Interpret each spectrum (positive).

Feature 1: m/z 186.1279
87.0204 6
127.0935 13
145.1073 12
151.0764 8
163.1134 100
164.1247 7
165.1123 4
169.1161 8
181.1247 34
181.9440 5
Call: No formula scored well. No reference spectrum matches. Retention 3.8 min.

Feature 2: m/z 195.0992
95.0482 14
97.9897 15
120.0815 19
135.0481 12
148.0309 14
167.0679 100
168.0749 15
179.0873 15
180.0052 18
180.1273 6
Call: Losses from the precursor: C2H4 to 167.0679. Small ions: 120.0815 C8H10N+. No formula scored well. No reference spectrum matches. Retention 5.2 min.

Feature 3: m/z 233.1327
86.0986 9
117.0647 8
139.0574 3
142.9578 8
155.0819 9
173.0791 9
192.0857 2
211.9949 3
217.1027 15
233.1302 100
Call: Ion formula C18H17+; adduct and structure open. This scan alone may not settle the call. Retention 4.2 min.

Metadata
Mass spectrometer: maXis
Run type: blank
Title: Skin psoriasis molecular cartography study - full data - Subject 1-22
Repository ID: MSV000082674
